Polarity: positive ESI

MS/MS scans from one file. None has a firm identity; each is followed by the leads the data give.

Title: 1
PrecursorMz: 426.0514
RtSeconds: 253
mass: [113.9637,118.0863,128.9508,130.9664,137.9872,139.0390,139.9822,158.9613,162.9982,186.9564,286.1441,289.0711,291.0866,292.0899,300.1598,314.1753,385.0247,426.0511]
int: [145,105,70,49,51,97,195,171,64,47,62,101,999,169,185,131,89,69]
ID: Small ions: 139.0390 C7H7O3+, 118.0863 C5H12NO2+.

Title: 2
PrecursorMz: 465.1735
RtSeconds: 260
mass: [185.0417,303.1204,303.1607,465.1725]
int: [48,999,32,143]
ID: Ion C21H30NaO10+, likely [M+Na]+ of C21H30O10; structure open. (p = 0.84).
Assigned peaks: m/z 185.0417 C6H10NaO5+; m/z 303.1204 C15H20NaO5+; m/z 465.1725 C21H30NaO10+ precursor

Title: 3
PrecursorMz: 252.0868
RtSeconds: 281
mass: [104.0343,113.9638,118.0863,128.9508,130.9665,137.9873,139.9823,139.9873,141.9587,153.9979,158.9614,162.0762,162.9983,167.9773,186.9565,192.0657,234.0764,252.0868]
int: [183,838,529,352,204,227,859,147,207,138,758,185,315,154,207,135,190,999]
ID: Ion formula C12H14NO5+; adduct and structure open. This scan alone may not settle the call. Some main peaks are unassigned, so the spectrum may be mixed.

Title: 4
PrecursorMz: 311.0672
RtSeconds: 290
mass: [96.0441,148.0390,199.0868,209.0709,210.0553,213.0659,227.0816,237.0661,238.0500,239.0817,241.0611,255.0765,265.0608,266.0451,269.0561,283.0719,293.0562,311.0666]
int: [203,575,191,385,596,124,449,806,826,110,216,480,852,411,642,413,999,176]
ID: Ion C16H11N2O5+, likely [M+H]+ of C16H10N2O5; structure open. (p = 0.76).
Assigned peaks: m/z 148.0390 C8H6NO2+; m/z 209.0709 C13H9N2O+; m/z 210.0553 C13H8NO2+; m/z 213.0659 C12H9N2O2+ (C4H2O3 lost); m/z 227.0816 C13H11N2O2+ (C3O3 lost); m/z 237.0661 C14H9N2O2+ (C2H2O3 lost); m/z 238.0500 C14H8NO3+ (C2H3NO2 lost); m/z 239.0817 C14H11N2O2+ (C2O3 lost); m/z 241.0611 C13H9N2O3+ (C3H2O2 lost); m/z 255.0765 C14H11N2O3+ (C2O2 lost); m/z 265.0608 C15H9N2O3+ (CH2O2 lost); m/z 266.0451 C15H8NO4+ (CH3NO lost); m/z 269.0561 C14H9N2O4+ (C2H2O lost); m/z 311.0666 C16H11N2O5+ precursor

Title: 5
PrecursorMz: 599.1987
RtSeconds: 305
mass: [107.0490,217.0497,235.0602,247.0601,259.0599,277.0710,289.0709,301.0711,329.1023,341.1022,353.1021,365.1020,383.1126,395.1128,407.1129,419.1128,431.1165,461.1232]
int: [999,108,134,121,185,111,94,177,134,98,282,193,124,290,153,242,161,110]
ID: [M+H]+ of C27H34O15, probably Phloretin + C-Hex, C-Hex, O=C(CCc1ccc(O)cc1)c1c(O)c(C2OC(CO)C(O)C(O)C2O)c(O)c(C2OC(CO)C(O)C(O)C2O)c1O. Class: Linear 1,3-diarylpropanoids. (p = 0.73).
Structure candidates for C27H34O15 [M+H]+, most likely first: Phloretin + C-Hex, C-Hex, O=C(CCc1ccc(O)cc1)c1c(O)c(C2OC(CO)C(O)C(O)C2O)c(O)c(C2OC(CO)C(O)C(O)C2O)c1O, p=0.73; O=C(CCc1cc(C2OC(CO)C(O)C(O)C2O)c(O)c(C2OC(CO)C(O)C(O)C2O)c1)c1c(O)cc(O)cc1O, p=0.04; something else, p=0.23
Assigned peaks: m/z 107.0490 C7H7O+ hydroxybenzyl; m/z 217.0497 C12H9O4+; m/z 235.0602 C12H11O5+; m/z 247.0601 C13H11O5+; m/z 259.0599 C14H11O5+; m/z 277.0710 C14H13O6+; m/z 289.0709 C15H13O6+; m/z 329.1023 C18H17O6+; m/z 341.1022 C19H17O6+; m/z 419.1128 C24H19O7+; m/z 431.1165 C18H23O12+

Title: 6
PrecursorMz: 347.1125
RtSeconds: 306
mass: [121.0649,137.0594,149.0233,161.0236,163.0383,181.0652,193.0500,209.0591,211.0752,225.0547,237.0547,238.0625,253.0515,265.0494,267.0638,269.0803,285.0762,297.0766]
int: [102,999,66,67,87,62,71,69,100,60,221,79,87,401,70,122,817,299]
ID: Small ions: 137.0594 C8H9O2+, 121.0649 C8H9O+.

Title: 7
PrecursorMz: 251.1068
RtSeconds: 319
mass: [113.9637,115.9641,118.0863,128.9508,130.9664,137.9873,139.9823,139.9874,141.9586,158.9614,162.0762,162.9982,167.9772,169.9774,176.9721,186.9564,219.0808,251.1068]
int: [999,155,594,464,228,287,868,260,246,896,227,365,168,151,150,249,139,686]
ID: Ion formula C17H15O2+; adduct and structure open. This scan alone may not settle the call. Some main peaks are unassigned, so the spectrum may be mixed.

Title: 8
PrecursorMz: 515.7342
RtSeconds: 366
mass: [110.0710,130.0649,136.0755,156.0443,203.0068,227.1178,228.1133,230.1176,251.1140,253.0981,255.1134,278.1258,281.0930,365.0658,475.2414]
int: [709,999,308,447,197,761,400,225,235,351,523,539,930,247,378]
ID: Small ions: 136.0755 C8H10NO+, 130.0649 C9H8N+, 110.0710 C5H8N3+.
